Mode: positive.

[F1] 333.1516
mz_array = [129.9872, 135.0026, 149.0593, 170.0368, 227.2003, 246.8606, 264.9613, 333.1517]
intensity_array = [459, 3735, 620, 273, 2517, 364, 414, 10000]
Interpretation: Tentative composition C18H22NO5+. What was isolated is the M+1 isotope of that ion. tR 420 s.

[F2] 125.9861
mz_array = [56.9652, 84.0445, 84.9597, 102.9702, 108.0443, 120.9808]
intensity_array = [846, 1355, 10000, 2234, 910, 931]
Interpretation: Likely calcium adduct ion: CaC3H4NO2+. Confidence 0.65. tR 422 s.

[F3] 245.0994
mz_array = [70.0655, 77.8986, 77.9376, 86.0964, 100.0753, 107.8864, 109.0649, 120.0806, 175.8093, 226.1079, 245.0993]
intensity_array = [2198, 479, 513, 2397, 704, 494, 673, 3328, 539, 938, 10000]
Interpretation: Fragments with one fitting formula: 120.0806 C8H10N+, 109.0649 C7H9O+, 86.0964 C5H12N+, 70.0655 C4H8N+. No formula scored well. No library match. tR 422 s.

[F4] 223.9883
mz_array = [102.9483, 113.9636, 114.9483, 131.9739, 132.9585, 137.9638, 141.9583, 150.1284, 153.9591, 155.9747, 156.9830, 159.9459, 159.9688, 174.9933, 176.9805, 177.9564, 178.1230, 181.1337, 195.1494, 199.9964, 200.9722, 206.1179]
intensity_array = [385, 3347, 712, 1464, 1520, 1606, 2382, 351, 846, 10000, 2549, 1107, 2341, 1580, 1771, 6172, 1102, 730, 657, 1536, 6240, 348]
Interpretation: Likely inorganic or metal-containing ion. Confidence 0.80. tR 424 s.

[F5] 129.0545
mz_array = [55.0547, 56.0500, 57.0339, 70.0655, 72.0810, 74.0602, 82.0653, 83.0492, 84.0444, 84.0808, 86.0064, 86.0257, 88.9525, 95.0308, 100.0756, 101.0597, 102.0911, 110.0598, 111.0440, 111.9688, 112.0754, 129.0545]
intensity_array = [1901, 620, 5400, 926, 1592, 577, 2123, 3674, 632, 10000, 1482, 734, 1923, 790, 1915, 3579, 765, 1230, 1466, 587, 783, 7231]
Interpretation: Mass differences fit H2O to 111.0440, CO to 101.0597, CH2O2 to 83.0492, C2H2O3 to 55.0547. Fragments with one fitting formula: 84.0444 C4H6NO+, 83.0492 C5H7O+, 57.0339 C3H5O+, 56.0500 C3H6N+, 55.0547 C4H7+. No formula scored well. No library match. tR 424 s.

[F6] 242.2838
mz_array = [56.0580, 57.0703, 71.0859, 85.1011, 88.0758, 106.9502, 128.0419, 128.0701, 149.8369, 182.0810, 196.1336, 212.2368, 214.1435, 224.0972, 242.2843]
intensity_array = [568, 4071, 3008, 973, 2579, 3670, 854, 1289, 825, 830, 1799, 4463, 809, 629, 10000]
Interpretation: The ion is C16H36N+. tR 425 s.

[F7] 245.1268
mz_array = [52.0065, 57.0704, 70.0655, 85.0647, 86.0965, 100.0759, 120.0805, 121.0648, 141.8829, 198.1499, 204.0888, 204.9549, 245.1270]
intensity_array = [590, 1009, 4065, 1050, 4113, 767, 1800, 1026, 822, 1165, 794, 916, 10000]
label = ["C2N2+•", "C4H9+", "C4H8N+", "C5H9O+", "C5H12N+", "C5H10NO+", "C8H10N+", "C8H9O+", "", "", "C11H12N2O2+•", "", "C14H17N2O2+ precursor"]
Interpretation: [M+H]+ of C14H16N2O2; a weak lead is cyclo(L-Phe-D-Pro), O=C1NC(Cc2ccccc2)C(=O)N2CCCC12 or something close to it. Class: Carboxylic acids and derivatives. Confidence 0.61. tR 425 s.
Possible structures for C14H16N2O2 [M+H]+ (probability): cyclo(L-Phe-D-Pro), O=C1NC(Cc2ccccc2)C(=O)N2CCCC12, p=61% | none of these, p=39%

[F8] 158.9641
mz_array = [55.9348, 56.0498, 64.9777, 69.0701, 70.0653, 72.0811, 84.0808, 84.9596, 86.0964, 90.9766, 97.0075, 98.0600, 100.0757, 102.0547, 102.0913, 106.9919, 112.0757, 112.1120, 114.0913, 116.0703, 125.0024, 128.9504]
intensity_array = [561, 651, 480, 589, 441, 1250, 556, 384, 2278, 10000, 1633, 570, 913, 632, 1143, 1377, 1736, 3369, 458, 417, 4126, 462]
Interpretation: No formula scored well. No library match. tR 426 s.

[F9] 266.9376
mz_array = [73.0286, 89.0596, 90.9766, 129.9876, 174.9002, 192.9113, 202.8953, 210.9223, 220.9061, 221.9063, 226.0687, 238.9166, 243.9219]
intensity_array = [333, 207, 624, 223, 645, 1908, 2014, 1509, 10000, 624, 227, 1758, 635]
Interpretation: Likely inorganic or metal-containing ion. Confidence 0.80. tR 426 s.

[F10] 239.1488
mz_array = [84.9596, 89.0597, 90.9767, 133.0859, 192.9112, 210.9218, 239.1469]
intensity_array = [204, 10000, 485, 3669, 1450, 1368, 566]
label = ["", "C4H9O2+", "", "C6H13O3+", "", "", "C10H23O6+ precursor"]
Interpretation: Likely pentaethylene glycol, OCCOCCOCCOCCOCCO (C10H22O6, [M+H]+). Class: Organooxygen compounds. Confidence 0.86. tR 427 s.
Possible structures for C10H22O6 [M+H]+ (probability): pentaethylene glycol, OCCOCCOCCOCCOCCO, p=86% | none of these, p=14%

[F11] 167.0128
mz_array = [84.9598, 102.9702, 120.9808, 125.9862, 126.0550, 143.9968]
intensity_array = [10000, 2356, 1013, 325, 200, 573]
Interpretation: Likely inorganic or metal-containing ion. Confidence 0.80. tR 429 s.

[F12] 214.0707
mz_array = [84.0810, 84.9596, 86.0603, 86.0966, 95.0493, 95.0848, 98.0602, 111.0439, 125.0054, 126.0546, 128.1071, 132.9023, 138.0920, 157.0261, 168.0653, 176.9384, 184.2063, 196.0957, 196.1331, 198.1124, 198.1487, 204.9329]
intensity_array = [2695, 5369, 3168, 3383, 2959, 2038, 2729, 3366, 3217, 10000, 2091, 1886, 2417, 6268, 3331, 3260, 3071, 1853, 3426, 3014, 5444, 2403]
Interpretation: Likely formula C9H11NO5 ([M+H]+, ion C9H12NO5+). tR 429 s.

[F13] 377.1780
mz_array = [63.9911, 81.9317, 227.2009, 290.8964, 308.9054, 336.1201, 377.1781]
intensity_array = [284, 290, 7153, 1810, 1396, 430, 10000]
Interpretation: Tentative composition C15H30NaO9+. This ion alone may not settle the call. Confidence 0.81. tR 430 s.

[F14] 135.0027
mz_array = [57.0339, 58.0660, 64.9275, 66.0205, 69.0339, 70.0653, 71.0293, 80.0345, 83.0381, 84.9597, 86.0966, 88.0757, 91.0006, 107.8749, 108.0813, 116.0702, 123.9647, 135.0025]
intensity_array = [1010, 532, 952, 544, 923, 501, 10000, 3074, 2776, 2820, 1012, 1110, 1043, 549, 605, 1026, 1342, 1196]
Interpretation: No formula scored well. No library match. tR 430 s.

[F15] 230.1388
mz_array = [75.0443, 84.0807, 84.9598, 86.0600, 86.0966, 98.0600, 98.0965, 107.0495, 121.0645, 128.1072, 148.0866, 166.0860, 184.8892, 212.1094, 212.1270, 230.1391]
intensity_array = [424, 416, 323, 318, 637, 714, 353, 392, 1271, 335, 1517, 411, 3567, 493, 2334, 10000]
label = ["C3H7O2+", "C5H10N+", "", "C4H8NO+", "C5H12N+", "C5H8NO+", "C6H12N+", "C7H7O+", "C8H9O+", "C7H14NO+", "", "C9H12NO2+ (C2H8O2 lost)", "", "", "C11H18NO3+ (H2O lost)", "C11H20NO4+ precursor"]
Interpretation: Tentative composition C11H20NO4+. A better scan would help confirm this. Confidence 0.76. tR 431 s.

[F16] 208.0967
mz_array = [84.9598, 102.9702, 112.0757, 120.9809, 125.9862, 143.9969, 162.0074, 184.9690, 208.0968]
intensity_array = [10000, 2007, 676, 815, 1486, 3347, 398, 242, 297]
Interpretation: Likely calcium adduct ion: CaC5H18N3O3+. Confidence 0.67. tR 433 s.

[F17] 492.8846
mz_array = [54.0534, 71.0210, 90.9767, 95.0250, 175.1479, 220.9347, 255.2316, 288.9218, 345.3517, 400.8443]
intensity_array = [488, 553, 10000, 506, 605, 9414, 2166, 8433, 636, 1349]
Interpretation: Likely inorganic or metal-containing ion. Confidence 0.80. tR 433 s.

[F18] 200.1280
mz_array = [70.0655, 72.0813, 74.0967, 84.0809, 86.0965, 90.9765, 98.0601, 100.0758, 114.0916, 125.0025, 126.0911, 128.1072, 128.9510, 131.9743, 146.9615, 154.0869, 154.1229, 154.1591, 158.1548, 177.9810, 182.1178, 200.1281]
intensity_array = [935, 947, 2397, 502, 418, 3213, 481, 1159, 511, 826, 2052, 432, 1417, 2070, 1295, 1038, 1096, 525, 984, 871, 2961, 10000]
label = ["C4H8N+", "C4H10N+", "C4H12N+", "C5H10N+", "C5H12N+", "", "C5H8NO+", "C5H10NO+", "C6H12NO+ (C4H6O2 lost)", "", "C7H12NO+ (C3H6O2 lost)", "C7H14NO+ (C3H4O2 lost)", "", "", "", "C8H12NO2+ (C2H6O lost)", "C9H16NO+ (CH2O2 lost)", "", "", "", "C10H16NO2+ (H2O lost)", "C10H18NO3+ precursor"]
Interpretation: The ion is C10H18NO3+. Confidence 0.99. tR 434 s.

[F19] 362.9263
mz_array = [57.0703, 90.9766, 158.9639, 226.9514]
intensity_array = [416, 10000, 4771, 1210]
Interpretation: Likely salt cluster ion: C5H5O10Na6+. Confidence 0.94. tR 436 s.

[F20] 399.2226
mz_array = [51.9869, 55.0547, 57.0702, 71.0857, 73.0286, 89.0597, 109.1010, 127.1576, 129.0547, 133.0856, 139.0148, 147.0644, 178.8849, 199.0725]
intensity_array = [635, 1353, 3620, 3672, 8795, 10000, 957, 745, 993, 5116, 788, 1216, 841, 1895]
label = ["", "C4H7+", "C4H9+", "C5H11+", "C3H5O2+", "C4H9O2+", "C8H13+", "", "C6H9O3+", "C6H13O3+", "", "C6H11O4+", "", ""]
Interpretation: Tentative composition C17H35O10+. Confidence 0.63. tR 436 s.
Possible structures for C17H34O10 [M+H]+ (probability): O=C(O)CCOCCOCCOCCOCCOCCOCCOCCO, p=36% | none of these, p=64%

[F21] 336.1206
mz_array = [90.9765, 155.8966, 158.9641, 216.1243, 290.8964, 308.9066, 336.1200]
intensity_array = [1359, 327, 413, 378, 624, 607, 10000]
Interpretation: The ion is C18H19NNaO4+. This ion alone may not settle the call. tR 436 s.

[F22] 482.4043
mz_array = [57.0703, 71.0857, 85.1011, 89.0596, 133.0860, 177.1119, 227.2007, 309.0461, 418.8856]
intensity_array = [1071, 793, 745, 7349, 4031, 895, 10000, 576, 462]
label = ["C4H9+", "C5H11+", "C6H13+", "", "", "", "C14H27O2+", "", ""]
Interpretation: [M+NH4]+ of C25H52O7; a weak lead is CCCCCCCCCCCCCOCCOCCOCCOCCOCCOCCO or something close to it. Class: Organooxygen compounds. Confidence 0.51. tR 437 s.
Possible structures for C25H52O7 [M+NH4]+ (probability): CCCCCCCCCCCCCOCCOCCOCCOCCOCCOCCO, p=44% | CC(C)CCCCCCCCCCOCCOCCOCCOCCOCCOCCO, p=4% | none of these, p=52%

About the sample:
Instrument: Q Exactive
Study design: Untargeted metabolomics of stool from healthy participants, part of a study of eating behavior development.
Run type: standard
Method: C18 RP-UHPLC, Q Exactive, positive mode
Project: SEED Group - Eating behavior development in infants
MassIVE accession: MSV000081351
